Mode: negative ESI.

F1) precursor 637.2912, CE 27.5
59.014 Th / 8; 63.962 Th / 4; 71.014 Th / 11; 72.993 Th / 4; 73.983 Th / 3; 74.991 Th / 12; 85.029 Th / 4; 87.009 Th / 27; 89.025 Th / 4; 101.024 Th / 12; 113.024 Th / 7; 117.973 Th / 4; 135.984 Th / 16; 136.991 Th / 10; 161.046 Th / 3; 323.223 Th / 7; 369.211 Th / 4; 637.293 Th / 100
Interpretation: Tentative composition C38H41N2O7-. Estimated probability 0.51.
Peak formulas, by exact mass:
  637.293: C38H41N2O7- (precursor)
  369.211: C26H27NO-•
  323.223: C19H31O4-
  161.046: C6H9O5-
  113.024: C5H5O3-
  101.024: C4H5O3-
  89.025: C3H5O3-
  87.009: C3H3O3-
  85.029: C4H5O2-
  72.993: C2HO3-
  71.014: C3H3O2-
  59.014: C2H3O2-

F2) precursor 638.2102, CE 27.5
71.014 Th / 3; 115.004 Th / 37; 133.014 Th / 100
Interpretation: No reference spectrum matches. Tentative formulas, best first: C29H36NO15- 0.71. The first would be C29H37NO15 as [M-H]-. Assuming C29H36NO15-: main product ions: 133.014 C4H5O5-, 115.004 C4H3O4-.

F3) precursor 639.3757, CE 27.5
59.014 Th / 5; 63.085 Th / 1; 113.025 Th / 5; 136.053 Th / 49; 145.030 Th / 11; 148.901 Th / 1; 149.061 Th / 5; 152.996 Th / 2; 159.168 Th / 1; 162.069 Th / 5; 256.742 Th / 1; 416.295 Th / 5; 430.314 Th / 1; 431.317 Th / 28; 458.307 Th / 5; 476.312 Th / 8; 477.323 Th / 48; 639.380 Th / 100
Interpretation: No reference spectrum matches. Tentative formulas, best first: C35H51N4O7- 0.16. Mass differences fit C6H10O5 to 477.323. Fragments with one fitting formula: 113.025 C5H5O3-, 59.014 C2H3O2-.

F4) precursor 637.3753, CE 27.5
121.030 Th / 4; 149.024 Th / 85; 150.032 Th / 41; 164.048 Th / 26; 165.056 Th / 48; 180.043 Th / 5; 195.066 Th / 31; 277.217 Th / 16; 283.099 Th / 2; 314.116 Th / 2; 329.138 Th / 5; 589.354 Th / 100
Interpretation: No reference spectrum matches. Tentative formulas, best first: C38H53O8- 0.81. The first would be C38H54O8 as [M-H]-. Assuming C38H53O8-: fragments: 589.354 C37H49O6-, 329.138 C19H21O5-, 277.217 C18H29O2-, 195.066 C10H11O4-, 165.056 C9H9O3-, 149.024 C8H5O3-, 121.030 C7H5O2-.

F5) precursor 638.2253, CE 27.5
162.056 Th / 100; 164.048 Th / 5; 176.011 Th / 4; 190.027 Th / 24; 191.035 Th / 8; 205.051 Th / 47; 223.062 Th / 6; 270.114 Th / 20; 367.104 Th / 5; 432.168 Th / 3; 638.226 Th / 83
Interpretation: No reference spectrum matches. Tentative formulas, best first: C33H36NO12- 0.50. The first would be C33H37NO12 as [M-H]-. Assuming C33H36NO12-: main product ions: 367.104 C17H19O9-, 270.114 C16H16NO3-, 223.062 C11H11O5-, 205.051 C11H9O4-, 191.035 C10H7O4-, 162.056 C9H8NO2-.

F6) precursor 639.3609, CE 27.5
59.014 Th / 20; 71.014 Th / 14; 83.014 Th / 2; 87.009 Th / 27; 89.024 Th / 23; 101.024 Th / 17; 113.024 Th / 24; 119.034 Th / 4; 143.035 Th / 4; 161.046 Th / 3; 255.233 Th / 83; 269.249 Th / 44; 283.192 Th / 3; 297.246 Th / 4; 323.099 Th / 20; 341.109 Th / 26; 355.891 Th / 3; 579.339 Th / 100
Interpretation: Ion C30H55O14-, likely [M+CH3COO]- of C28H52O12; structure open. Estimated probability 0.79.
Peak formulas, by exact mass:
  579.339: C28H51O12- (C2H4O2 lost)
  341.109: C12H21O11-
  323.099: C12H19O10-
  269.249: C17H33O2-
  255.233: C16H31O2-
  113.024: C5H5O3-
  101.024: C4H5O3-
  89.024: C3H5O3-
  87.009: C3H3O3-
  71.014: C3H3O2-
  59.014: C2H3O2-
Candidates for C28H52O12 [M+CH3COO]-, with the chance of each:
  6% alpha,alpha'-Trehalose 6-palmitate, CCCCCCCCCCCCCCCC(=O)OCC1OC(OC2OC(CO)C(O)C(O)C2O)C(O)C(O)C1O
  5% CCCCCCCCCCCCCCCC(=O)OC1C(CO)OC(OC2(CO)OC(CO)C(O)C2O)C(O)C1O
  89% something else

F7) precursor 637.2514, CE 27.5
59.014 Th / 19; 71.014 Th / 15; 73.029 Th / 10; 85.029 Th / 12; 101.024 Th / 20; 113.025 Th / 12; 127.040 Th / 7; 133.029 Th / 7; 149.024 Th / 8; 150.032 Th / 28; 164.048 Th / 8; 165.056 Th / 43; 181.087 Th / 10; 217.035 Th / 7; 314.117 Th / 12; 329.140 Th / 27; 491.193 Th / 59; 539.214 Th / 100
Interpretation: Tentative composition C31H41O14-. Estimated probability 0.79.
Peak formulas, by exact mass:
  539.214: C26H35O12- (C5H6O2 lost)
  491.193: C25H31O10-
  329.140: C19H21O5-
  314.117: C18H18O5-•
  217.035: C8H9O7-
  181.087: C10H13O3-
  165.056: C9H9O3-
  150.032: C8H6O3-•
  149.024: C8H5O3-
  133.029: C8H5O2-
  127.040: C6H7O3-
  113.025: C5H5O3-
  101.024: C4H5O3-
  85.029: C4H5O2-
  73.029: C3H5O2-
  71.014: C3H3O2-
  59.014: C2H3O2-

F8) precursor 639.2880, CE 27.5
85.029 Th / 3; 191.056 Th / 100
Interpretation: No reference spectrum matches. Tentative formulas, best first: C28H47O16- 0.77; C29H43N4O12- 0.13.

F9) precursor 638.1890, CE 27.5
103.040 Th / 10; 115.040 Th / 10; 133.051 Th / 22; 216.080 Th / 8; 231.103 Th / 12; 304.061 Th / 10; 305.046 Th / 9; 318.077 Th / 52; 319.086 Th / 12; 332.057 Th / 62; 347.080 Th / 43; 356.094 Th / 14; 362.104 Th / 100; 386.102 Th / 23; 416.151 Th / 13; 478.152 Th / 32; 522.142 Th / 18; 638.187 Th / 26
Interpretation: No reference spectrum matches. Tentative formulas, best first: C32H32NO13- 0.35. Fragments with one fitting formula: 115.040 C5H7O3-, 103.040 C4H7O3-.

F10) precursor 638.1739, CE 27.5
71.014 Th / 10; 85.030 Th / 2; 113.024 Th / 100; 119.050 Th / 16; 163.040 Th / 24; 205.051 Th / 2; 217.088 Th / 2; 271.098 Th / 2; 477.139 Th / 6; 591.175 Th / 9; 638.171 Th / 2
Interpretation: Tentative composition C28H32NO16-. Estimated probability 0.73.
Peak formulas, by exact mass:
  638.171: C28H32NO16- (precursor)
  477.139: C23H25O11-
  163.040: C9H7O3-
  119.050: C8H7O-
  113.024: C5H5O3-
  71.014: C3H3O2-

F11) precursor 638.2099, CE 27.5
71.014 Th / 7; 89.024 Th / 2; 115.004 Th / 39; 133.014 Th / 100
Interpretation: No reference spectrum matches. Tentative formulas, best first: C29H36NO15- 0.88. The first would be C29H37NO15 as [M-H]-. Assuming C29H36NO15-: main product ions: 133.014 C4H5O5-, 115.004 C4H3O4-, 71.014 C3H3O2-.

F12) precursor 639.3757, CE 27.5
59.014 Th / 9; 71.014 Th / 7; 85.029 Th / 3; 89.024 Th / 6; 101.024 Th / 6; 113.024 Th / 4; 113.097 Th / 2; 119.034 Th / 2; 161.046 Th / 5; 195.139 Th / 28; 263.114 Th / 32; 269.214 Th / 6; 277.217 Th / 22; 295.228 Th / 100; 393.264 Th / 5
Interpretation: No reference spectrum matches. Tentative formulas, best first: C34H55O11- 0.88. Assuming C34H55O11-: main product ions: 393.264 C23H37O5-, 295.228 C18H31O3-, 277.217 C18H29O2-, 263.114 C11H19O7-, 195.139 C12H19O2-, 161.046 C6H9O5-, 113.024 C5H5O3-, 101.024 C4H5O3-, 89.024 C3H5O3-, 71.014 C3H3O2-, 59.014 C2H3O2-.

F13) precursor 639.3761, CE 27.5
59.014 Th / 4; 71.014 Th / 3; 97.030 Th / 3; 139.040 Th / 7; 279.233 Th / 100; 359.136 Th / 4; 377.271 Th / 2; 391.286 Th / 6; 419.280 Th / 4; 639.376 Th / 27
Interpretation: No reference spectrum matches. Tentative formulas, best first: C34H55O11- 0.64; C35H51N4O7- 0.08. Assuming C34H55O11-: assigned ions: 419.280 C25H39O5-, 391.286 C24H39O4-, 359.136 C16H23O9-, 279.233 C18H31O2-, 139.040 C7H7O3-.

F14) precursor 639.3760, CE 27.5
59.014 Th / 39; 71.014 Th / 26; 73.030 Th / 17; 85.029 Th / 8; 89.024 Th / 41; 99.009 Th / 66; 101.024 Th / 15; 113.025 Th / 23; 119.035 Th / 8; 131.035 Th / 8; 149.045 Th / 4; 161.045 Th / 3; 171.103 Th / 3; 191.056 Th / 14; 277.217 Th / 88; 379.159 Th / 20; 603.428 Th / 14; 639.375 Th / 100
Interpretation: Tentative composition C34H55O11-. Estimated probability 0.73.
Peak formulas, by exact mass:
  639.375: C34H55O11- (precursor)
  277.217: C18H29O2-
  191.056: C7H11O6-
  149.045: C5H9O5-
  131.035: C5H7O4-
  119.035: C4H7O4-
  113.025: C5H5O3-
  101.024: C4H5O3-
  99.009: C4H3O3-
  89.024: C3H5O3-
  85.029: C4H5O2-
  73.030: C3H5O2-
  71.014: C3H3O2-
  59.014: C2H3O2-

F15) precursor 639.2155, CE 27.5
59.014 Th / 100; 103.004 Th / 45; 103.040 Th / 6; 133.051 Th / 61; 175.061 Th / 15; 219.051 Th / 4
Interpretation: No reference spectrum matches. Tentative formulas, best first: C26H39O18- 0.73; C27H35N4O14- 0.10. Assuming C26H39O18-: main product ions: 175.061 C7H11O5-, 133.051 C5H9O4-, 103.040 C4H7O3-, 103.004 C3H3O4-, 59.014 C2H3O2-.

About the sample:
Organism listed for the study: Coptis chinensis
Instrument: Q Exactive
Project: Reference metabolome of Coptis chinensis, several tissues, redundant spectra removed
